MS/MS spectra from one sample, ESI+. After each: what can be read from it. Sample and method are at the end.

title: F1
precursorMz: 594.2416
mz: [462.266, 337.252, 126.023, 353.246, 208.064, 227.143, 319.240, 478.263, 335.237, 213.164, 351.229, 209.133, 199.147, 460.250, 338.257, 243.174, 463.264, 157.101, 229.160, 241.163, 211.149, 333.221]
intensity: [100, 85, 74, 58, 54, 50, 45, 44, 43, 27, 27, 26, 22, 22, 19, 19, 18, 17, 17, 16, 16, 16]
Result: Ion formula probably C26H44NO10S2+. Class: Steroids and steroid derivatives. Confidence 0.64. Retention 185 s.
Annotated peaks: 126.023 C2H8NO3S+ | 157.101 C12H13+ | 199.147 C15H19+ | 208.064 C7H14NO4S+ | 209.133 C16H17+ | 211.149 C16H19+ | 213.164 C16H21+ | 227.143 C16H19O+ | 229.160 C16H21O+ | 241.163 C14H25OS+ | 243.174 C17H23O+ | 319.240 C24H31+ | 333.221 C24H29O+ | 337.252 C24H33O+ | 351.229 C24H31O2+ | 353.246 C24H33O2+
Possible structures for C26H43NO10S2 [M+H]+ (probability): 30% CC(CCC(=O)NCCS(=O)(=O)O)C1CCC2C3C(O)C=C4CC(OS(=O)(=O)O)CCC4(C)C3CC(O)C12C | 70% something else

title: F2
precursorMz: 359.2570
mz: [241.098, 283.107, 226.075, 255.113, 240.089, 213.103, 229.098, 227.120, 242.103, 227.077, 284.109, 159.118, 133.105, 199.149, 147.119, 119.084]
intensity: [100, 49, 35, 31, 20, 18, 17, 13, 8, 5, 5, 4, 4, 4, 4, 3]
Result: Ion formula probably C23H35O3+. This scan alone may not settle the call. Some main peaks are unassigned, so the spectrum may be mixed. Retention 249 s.

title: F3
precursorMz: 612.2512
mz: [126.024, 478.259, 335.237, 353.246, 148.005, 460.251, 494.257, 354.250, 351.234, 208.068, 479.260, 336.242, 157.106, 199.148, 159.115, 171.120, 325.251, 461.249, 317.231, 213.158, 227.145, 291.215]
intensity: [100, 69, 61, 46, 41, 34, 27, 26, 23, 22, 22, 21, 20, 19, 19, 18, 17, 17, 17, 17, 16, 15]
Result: Ion formula probably C26H46NO11S2+. Confidence 0.52. Retention 180 s.
Annotated peaks: 148.005 C4H6NO3S+ | 159.115 C12H15+ | 171.120 C10H19S+ | 199.148 C15H19+ | 227.145 C13H23OS+ | 325.251 C23H33O+ | 353.246 C24H33O2+ | 354.250 C16H36NO7+

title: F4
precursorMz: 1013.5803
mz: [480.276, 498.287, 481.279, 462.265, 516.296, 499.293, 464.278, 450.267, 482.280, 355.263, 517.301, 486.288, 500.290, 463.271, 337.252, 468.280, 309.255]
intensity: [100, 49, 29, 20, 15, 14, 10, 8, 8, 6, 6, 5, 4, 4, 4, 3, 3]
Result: Ion formula probably C52H89N2O13S2+. Another ion of the same compound would help confirm this. Confidence 0.84. Retention 236 s.

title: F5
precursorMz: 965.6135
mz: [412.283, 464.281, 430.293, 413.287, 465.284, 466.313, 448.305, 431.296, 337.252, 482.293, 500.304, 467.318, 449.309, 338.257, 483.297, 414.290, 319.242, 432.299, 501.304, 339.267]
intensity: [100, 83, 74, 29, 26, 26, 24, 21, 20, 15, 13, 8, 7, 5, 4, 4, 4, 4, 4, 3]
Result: C54H93O10S2+; most likely C27H46O5S as [2M+H]+. No structure assigned. Another ion of the same compound would help confirm this. Confidence 0.76. Retention 273 s.
Annotated peaks: 337.252 C24H33O+

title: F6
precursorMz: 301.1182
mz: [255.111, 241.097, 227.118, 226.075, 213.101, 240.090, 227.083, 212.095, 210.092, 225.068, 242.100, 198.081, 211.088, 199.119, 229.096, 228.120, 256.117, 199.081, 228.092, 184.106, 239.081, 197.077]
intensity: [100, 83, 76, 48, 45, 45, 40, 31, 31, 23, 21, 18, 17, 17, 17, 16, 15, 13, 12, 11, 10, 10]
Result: C16H17N2O4+; most likely C16H16N2O4 as [M+H]+. No structure assigned. Confidence 0.86. Retention 249 s.
Annotated peaks: 210.092 C14H12NO+ loss of C2H5NO3 | 211.088 C13H11N2O+ loss of C3H6O3 | 213.101 C13H13N2O+ loss of C3H4O3 | 227.118 C14H15N2O+ loss of C2H2O3 | 229.096 C13H13N2O2+ loss of C3H4O2 | 239.081 C14H11N2O2+ loss of C2H6O2 | 241.097 C14H13N2O2+ loss of C2H4O2 | 255.111 C15H15N2O2+ loss of CH2O2

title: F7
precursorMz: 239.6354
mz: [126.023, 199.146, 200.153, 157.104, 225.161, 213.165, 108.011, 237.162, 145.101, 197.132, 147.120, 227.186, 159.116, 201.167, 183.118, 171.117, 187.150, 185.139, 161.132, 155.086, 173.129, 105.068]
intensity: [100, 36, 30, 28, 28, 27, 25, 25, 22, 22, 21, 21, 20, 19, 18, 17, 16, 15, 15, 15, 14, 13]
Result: No confident match or formula. Retention 214 s.

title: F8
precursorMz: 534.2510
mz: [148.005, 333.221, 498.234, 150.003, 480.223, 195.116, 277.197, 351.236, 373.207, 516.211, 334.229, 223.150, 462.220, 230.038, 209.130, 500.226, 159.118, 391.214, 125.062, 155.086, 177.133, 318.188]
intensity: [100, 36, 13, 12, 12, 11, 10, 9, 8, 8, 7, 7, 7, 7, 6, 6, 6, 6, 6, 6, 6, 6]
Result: Precursor loses 3 H2O to 480.223. By mass alone: 155.086 C12H11+. Retention 153 s.

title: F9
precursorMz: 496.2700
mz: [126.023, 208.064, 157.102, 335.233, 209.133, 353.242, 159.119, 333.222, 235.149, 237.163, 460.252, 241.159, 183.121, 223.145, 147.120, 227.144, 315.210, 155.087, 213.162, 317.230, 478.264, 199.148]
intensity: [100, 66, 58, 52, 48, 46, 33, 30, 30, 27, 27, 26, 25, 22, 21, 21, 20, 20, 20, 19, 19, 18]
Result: [M+H-H2O]+ of C26H43NO7S; probably CC(CCC(=O)NCCS(=O)(=O)O)C1CCC2C3C(O)CC4CC(=O)CCC4(C)C3CC(O)C12C or a near isomer. Class: Steroids and steroid derivatives. Confidence 0.79. Retention 176 s.
Annotated peaks: 126.023 C2H8NO3S+ | 147.120 C8H19S+ | 155.087 C9H15S+ | 159.119 C9H19S+ | 183.121 C11H19S+ | 199.148 C15H19+ | 208.064 C7H14NO4S+ | 209.133 C16H17+ | 213.162 C16H21+ | 227.144 C16H19O+ | 237.163 C18H21+ | 241.159 C17H21O+ | 315.210 C24H27+ | 460.252 C26H38NO4S+ loss of 2 H2O | 478.264 C26H40NO5S+ loss of H2O
Possible structures (probability): 19% CC(CCC(=O)NCCS(=O)(=O)O)C1CCC2C3C(O)CC4CC(=O)CCC4(C)C3CC(O)C12C as [M+H-H2O]+ | 11% CC(CCC(=O)NCCS(=O)(=O)O)C1CCC2C3CCC4CC(=O)CCC4(C)C3=CC(O)C12C as [M+H]+ (in silico) | 70% something else

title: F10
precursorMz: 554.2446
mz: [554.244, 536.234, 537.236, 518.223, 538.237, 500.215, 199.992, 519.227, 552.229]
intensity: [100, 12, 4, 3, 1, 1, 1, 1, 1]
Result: Candidate ion formulas, none certain: C23H40NO14+ 0.73. If right, neutral C23H39NO14, [M+H]+. Under C23H40NO14+: assigned ions: 536.234 C23H38NO13+, 518.223 C23H36NO12+, 500.215 C23H34NO11+. Precursor loses H2O to 536.234, 2 H2O to 518.223, 3 H2O to 500.215. Retention 226 s.

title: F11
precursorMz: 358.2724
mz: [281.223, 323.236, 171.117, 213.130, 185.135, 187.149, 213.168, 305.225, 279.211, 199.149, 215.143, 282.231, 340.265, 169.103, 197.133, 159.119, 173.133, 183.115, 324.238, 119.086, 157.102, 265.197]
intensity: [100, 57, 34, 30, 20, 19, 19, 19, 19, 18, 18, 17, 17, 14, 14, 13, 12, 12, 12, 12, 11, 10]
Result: C23H36NO2+; most likely C23H39NO4 as [M+H-2H2O]+. No structure assigned. Confidence 0.78. Retention 253 s.
Annotated peaks: 119.086 C9H11+ | 157.102 C12H13+ | 171.117 C13H15+ | 173.133 C13H17+ | 183.115 C14H15+ | 187.149 C14H19+ | 197.133 C15H17+ | 199.149 C15H19+ | 215.143 C15H19O+ | 279.211 C21H27+ loss of C2H9NO2 | 305.225 C23H29+ loss of 2 H2O + NH3 | 323.236 C23H31O+ loss of H2O + NH3 | 340.265 C23H34NO+ loss of H2O
Possible structures for C23H39NO4 [M+H-2H2O]+ (probability): 21% CC(CC(N)=O)C1CCC2C3C(O)CC4CC(O)CCC4(C)C3CC(O)C12C (in silico) | 79% something else

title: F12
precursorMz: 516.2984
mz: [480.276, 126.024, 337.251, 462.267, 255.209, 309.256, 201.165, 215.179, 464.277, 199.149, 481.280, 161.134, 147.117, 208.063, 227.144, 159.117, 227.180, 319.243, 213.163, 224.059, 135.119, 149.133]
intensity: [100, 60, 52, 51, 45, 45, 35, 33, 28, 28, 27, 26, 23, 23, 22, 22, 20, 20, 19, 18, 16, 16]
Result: Tentatively CC(CC(O)C(=O)NCCS(=O)(=O)O)C1CCC2C3C(O)CC4CC(O)CCC4(C)C3CCC12C or a related isomer (C26H45NO7S, [M+H]+). Class: Steroids and steroid derivatives. Confidence 0.69. Retention 266 s.
Annotated peaks: 147.117 C11H15+ | 149.133 C11H17+ | 159.117 C12H15+ | 199.149 C15H19+ | 201.165 C15H21+ | 208.063 C7H14NO4S+ | 213.163 C16H21+ | 215.179 C16H23+ | 224.059 C7H14NO5S+ | 227.144 C16H19O+ | 227.180 C17H23+ | 255.209 C19H27+ | 309.256 C23H33+ | 337.251 C24H33O+ | 462.267 C26H40NO4S+ loss of 3 H2O | 480.276 C26H42NO5S+ loss of 2 H2O
Possible structures for C26H45NO7S [M+H]+ (probability): 49% CC(CC(O)C(=O)NCCS(=O)(=O)O)C1CCC2C3C(O)CC4CC(O)CCC4(C)C3CCC12C | 51% something else

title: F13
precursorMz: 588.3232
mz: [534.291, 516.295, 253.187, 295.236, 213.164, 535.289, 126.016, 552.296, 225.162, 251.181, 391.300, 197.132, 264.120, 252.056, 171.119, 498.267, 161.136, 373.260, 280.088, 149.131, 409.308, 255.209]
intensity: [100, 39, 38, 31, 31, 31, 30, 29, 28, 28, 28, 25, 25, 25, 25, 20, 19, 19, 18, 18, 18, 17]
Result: Precursor loses 3 H2O to 534.291. Retention 264 s.

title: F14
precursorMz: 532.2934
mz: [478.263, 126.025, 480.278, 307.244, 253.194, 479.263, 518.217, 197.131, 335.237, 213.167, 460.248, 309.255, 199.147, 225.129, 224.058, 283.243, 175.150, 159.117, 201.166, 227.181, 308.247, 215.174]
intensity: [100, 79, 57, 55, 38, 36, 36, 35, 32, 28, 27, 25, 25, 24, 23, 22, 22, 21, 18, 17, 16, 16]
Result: C26H46NO8S+; most likely C26H45NO8S as [M+H]+. No structure assigned. Class: Steroids and steroid derivatives. This scan alone may not settle the call. Confidence 0.88. Retention 246 s.
Annotated peaks: 159.117 C12H15+ | 175.150 C10H23S+ | 197.131 C15H17+ | 199.147 C15H19+ | 201.166 C12H25S+ | 213.167 C13H25S+ | 224.058 C7H14NO5S+ | 225.129 C13H21OS+ | 227.181 C14H27S+ | 253.194 C19H25+ | 309.255 C23H33+ | 335.237 C24H31O+ | 478.263 C26H40NO5S+ loss of 3 H2O | 479.263 C23H43O8S+ loss of C3H3N

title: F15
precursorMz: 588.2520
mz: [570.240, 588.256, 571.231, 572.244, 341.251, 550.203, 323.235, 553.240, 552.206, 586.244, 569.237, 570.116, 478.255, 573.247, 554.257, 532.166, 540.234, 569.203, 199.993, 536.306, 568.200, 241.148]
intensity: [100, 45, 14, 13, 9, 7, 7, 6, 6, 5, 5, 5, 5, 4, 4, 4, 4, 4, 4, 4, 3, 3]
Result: Candidate ion formulas, none certain: C25H44NNaO11P+ 0.74. If right, neutral C25H44NO11P, [M+Na]+. Under C25H44NNaO11P+: assigned ions: 571.231 C25H41NaO11P+, 570.240 C25H42NNaO10P+. Precursor loses H2O to 570.240. Retention 220 s.

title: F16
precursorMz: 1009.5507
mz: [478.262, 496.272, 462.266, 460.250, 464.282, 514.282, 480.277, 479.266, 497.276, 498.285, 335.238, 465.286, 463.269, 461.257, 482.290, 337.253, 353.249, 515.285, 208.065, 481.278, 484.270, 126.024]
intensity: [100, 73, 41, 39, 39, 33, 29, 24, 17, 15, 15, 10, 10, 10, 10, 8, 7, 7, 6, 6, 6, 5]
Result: Ion formula probably C52H85N2O13S2+. Another ion of the same compound would help confirm this. Confidence 0.53. Retention 223 s.
Annotated peaks: 208.065 C7H14NO4S+

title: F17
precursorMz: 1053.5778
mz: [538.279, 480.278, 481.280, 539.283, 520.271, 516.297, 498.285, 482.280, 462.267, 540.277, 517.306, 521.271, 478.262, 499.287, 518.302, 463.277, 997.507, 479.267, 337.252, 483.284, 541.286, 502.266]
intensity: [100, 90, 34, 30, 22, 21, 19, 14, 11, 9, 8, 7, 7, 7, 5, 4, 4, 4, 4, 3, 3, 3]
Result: Composition C52H90N2NaO14S2+; not identified further. Class: Steroids and steroid derivatives. Confidence 1.00. Retention 250 s.
Annotated peaks: 997.507 C48H82N2NaO14S2+ loss of C4H8
Possible structures for C26H45NO7S [2M+Na]+ (probability): 30% Taurocholic acid, CC(CCC(=O)NCCS(=O)(=O)O)C1CCC2C3C(O)CC4CC(O)CCC4(C)C3CC(O)C12C | 5% CC(CCC(=O)NCCS(=O)(=O)O)C1C(O)CC2C3C(O)CC4CC(O)CCC4(C)C3CCC21C | 4% taurohyocholic acid, CC(CCC(=O)NCCS(=O)(=O)O)C1CCC2C3C(O)C(O)C4CC(O)CCC4(C)C3CCC12C | 61% something else

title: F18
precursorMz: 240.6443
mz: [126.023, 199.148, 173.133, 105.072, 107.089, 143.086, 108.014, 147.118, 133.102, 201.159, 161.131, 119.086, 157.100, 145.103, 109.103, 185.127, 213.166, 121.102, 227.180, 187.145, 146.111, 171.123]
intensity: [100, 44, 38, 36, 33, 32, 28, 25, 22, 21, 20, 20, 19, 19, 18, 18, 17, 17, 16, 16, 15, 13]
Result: No confident match or formula. Retention 235 s.

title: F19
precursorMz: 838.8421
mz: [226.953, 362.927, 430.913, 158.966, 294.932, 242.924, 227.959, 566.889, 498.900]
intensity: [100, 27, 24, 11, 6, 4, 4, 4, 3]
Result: Probably not a sample metabolite as such: salt cluster ion, C12H8O20F6Na11+. Confidence 0.89. Retention 23 s.

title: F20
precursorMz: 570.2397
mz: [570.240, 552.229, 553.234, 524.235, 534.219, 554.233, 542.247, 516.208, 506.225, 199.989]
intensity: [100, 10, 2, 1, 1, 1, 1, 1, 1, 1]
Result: Candidate ion formulas, none certain: C23H40NO15+ 0.84. If right, neutral C23H39NO15, [M+H]+. Under C23H40NO15+: main product ions: 552.229 C23H38NO14+, 542.247 C22H40NO14+, 534.219 C23H36NO13+, 524.235 C22H38NO13+, 516.208 C23H34NO12+, 506.225 C22H36NO12+. Precursor loses H2O to 552.229, 2 H2O to 534.219, CH2O2 to 524.235. Retention 207 s.

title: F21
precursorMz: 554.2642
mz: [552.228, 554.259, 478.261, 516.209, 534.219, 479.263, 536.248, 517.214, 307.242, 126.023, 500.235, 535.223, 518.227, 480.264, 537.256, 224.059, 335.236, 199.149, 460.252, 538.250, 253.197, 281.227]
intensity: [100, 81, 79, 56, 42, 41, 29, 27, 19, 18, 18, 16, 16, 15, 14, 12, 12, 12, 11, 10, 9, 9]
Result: Precursor loses 3 H2O to 500.235. Retention 216 s.

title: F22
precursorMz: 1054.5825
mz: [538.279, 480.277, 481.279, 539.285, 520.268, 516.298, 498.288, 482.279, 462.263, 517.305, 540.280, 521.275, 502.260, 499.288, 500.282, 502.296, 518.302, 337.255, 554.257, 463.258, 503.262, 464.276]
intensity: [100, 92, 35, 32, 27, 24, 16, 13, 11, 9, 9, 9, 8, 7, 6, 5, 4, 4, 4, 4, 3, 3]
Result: Composition C52H90N2NaO14S2+; not identified further. The selected precursor is its M+1 isotope peak. Confidence 0.97. Retention 257 s.

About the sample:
Source given for the study: animalia
Instrument: maXis
Preparation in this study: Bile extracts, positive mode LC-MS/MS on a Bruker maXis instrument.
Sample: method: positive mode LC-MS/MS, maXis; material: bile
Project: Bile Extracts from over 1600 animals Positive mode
Tags: Bile Acids, Animals, Bile Salts
MassIVE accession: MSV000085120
